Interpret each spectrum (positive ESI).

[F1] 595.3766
593.3719 113
574.2778 97
560.3586 80
559.3475 227
542.3513 415 <C35H46N2O3+•>
541.3416 999 <C32H47NO6+•>
399.2404 89
383.3313 319 <C27H43O+>
338.2574 163
337.2532 524 <C24H33O+>
319.2383 219 <C19H31N2O2+>
303.1717 118 <C17H23N2O3+>
277.2233 98
269.1350 94
227.1204 128
215.1818 85
209.1327 230 <C16H17+>
206.1042 113
205.0971 403 <C11H13N2O2+>
199.1484 118 <C15H19+>
188.0710 603 <C11H10NO2+>
180.0971 129
173.1342 94
161.1314 114
159.1151 109
159.0935 158
146.0613 373 <C9H8NO+>
95.0835 85
-> [M+H]+ of C35H50N2O6; best candidate, uncertain: Trp-CA, CC(CCC(=O)NC(Cc1c[nH]c2ccccc12)C(=O)O)C1CCC2C3C(O)CC4CC(O)CCC4(C)C3CC(O)C12C. Class: Steroids and steroid derivatives. RT 249 s.
Chance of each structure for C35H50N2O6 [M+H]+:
  Trp-CA, CC(CCC(=O)NC(Cc1c[nH]c2ccccc12)C(=O)O)C1CCC2C3C(O)CC4CC(O)CCC4(C)C3CC(O)C12C 55%
  CC(CCC(=O)n1cc(CC(N)C(=O)O)c2ccccc21)C1CCC2C3C(O)CC4CC(O)CCC4(C)C3CC(O)C12C 4%
  not listed 41%

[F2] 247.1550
234.1159 21
229.1281 18
223.0437 24
219.0523 21
212.1544 20
193.0590 23
191.0960 32
183.0165 23
173.0808 79 <C8H13O4+ (C4H10O lost)>
172.0746 21
155.0753 19
155.0552 20
155.0355 19
151.9795 19
145.0858 123 <C7H13O3+>
136.0288 20
135.0292 61 <C4H7O5+>
117.0180 142 <C4H5O4+>
107.0346 54 <C3H7O4+>
99.0069 32
97.0247 25
91.0259 20
90.0263 60
89.0229 999 <C3H5O3+>
88.9907 19
88.0765 21
84.0903 19
77.0409 27
-> [M+H]+ of C12H22O5, probably dibutyl (s)-malate, CCCCOC(=O)CC(O)C(=O)OCCCC. RT 250 s.
Chance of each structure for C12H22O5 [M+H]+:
  dibutyl (s)-malate, CCCCOC(=O)CC(O)C(=O)OCCCC 73%
  not listed 27%

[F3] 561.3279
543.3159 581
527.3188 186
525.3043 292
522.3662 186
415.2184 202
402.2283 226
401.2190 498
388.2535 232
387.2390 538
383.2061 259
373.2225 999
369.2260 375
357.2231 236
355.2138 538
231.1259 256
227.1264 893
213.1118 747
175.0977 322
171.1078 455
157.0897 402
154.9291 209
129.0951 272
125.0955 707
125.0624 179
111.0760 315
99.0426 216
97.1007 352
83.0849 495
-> Ion formula C28H49O11+; adduct and structure open. A better scan would help confirm this. RT 253 s.

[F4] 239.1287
239.1308 96 <C13H19O4+ (precursor)>
223.1770 123
221.0354 54
211.2058 69
211.1617 69
209.0607 63
185.8618 58
182.0357 72
181.1567 60
164.0787 199
163.0759 999 <C10H11O2+ (C3H8O2 lost)>
163.0548 56
155.1014 72
151.1119 60 <C10H15O+ (C3H4O3 lost)>
150.9472 72
150.0826 71
150.0527 69
142.0121 83
137.0237 53 <C7H5O3+>
125.0987 80
111.0811 72 <C7H11O+>
106.0372 65
106.0085 54
105.0703 60 <C8H9+>
105.0333 819 <C7H5O+>
97.1027 76
83.0833 78
81.0701 60 <C6H9+>
-> Likely formula C13H18O4 ([M+H]+, ion C13H19O4+). Class: Benzene and substituted derivatives. RT 249 s.

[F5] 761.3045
477.1759 42
476.1797 260 <C23H28N2O9+•>
475.1720 999 <C23H27N2O9+>
457.1577 81 <C18H25N4O10+>
429.1624 34
301.1550 46 <C17H21N2O3+>
300.1441 78
300.1177 26
299.1402 521 <C17H19N2O3+>
283.1403 36
281.1318 51
272.1490 28
271.1428 38
257.1269 34
242.1361 129
241.1340 336 <C15H17N2O+>
239.1182 50 <C15H15N2O+>
238.1137 37
226.1100 74
225.1383 30
225.1032 103 <C14H13N2O+>
224.1061 58
223.0892 28
212.1278 50
210.1244 27
197.1087 35
195.0975 27
136.9224 26
-> Best ion formula, uncertain: C39H45N4O12+. RT 254 s.
Chance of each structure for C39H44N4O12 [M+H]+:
  Bilirubin glucuronide, C=CC1=C(C)C(=Cc2[nH]c(Cc3[nH]c(C=C4NC(=O)C(C)=C4C=C)c(C)c3CCC(=O)O)c(CCC(=O)OC3OC(C(=O)O)C(O)C(O)C3O)c2C)NC1=O 16%
  C=CC1=C(C)C(=Cc2[nH]c(Cc3c(CCC(=O)O)c(C)c(C=C4NC(=O)C(C)=C4C=C)n3C3OC(C(=O)O)C(O)C(O)C3O)c(CCC(=O)O)c2C)NC1=O (in silico) 6%
  mono(glucosyluronic acid)bilirubin, C=CC1=C(C)C(=Cc2[nH]c(Cc3[nH]c(C=C4NC(=O)C(C)=C4C=C)c(C)c3CCC(=O)OC3OC(C(=O)O)C(O)C(O)C3O)c(CCC(=O)O)c2C)NC1=O 5%
  C=CC1=C(C)C(=Cc2[nH]c(Cc3[nH]c(C=C4NC(=O)C(C)=C4C=C)c(C)c3CCC(=O)O)c(CCC(=O)OC3C(O)C(O)OC(C(=O)O)C3O)c2C)NC1=O 3%
  not listed 70%

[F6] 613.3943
577.3686 86
573.2671 103
559.3637 82 <C33H51O7+ (3 H2O lost)>
541.3487 100
401.3412 120 <C27H45O2+>
385.3405 85
384.3354 273
383.3315 999 <C27H43O+>
365.3203 265
365.1422 131
365.1009 80
283.2427 80 <C21H31+>
253.1974 85
215.1812 136
201.1647 173 <C15H21+>
161.1286 90
159.1176 91 <C12H15+>
149.1316 92
147.1180 96 <C11H15+>
141.0170 196
135.1199 81
133.1009 124 <C10H13+>
131.0352 95 <C5H7O4+>
127.1106 112
125.0972 90 <C8H13O+>
119.0844 105
95.0841 85
83.0498 81 <C5H7O+>
-> Ion formula C33H57O10+; adduct and structure open. A better scan would help confirm this. RT 249 s.
Chance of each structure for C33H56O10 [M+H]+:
  cholestane-3,7,12,25-tetrol-3-glucuronide, CC(CCCC(C)(C)O)C1CCC2C3C(O)CC4CC(OC5OC(C(=O)O)C(O)C(O)C5O)CCC4(C)C3CC(O)C12C 16%
  not listed 84%

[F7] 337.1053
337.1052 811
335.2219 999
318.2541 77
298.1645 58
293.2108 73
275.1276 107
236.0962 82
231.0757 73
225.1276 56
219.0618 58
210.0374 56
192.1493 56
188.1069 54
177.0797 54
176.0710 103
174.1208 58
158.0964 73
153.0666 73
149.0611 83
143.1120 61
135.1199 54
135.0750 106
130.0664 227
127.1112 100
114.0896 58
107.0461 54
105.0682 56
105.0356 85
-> Best ion formula, uncertain: C18H18NaO5+. A better scan would help confirm this. Some main peaks are unassigned, so the spectrum may be mixed. RT 251 s.

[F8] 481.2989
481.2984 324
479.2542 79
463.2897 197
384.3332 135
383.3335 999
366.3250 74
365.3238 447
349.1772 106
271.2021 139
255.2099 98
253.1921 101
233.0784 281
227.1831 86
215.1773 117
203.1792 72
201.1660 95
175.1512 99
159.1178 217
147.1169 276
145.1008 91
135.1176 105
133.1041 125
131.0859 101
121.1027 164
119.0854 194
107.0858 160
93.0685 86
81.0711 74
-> Fragments with one fitting formula: 159.1178 C12H15+, 147.1169 C11H15+, 135.1176 C10H15+, 131.0859 C10H11+, 119.0854 C9H11+, 107.0858 C8H11+. RT 249 s.

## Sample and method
Species: Homo sapiens
Acquired on: maXis
Cesarean delivery: No
Treatment: antibiotic use: <1 month
Material: stool
Clinical group: rotavirus vaccine non-responder
Extract: 90% ethanol
Project: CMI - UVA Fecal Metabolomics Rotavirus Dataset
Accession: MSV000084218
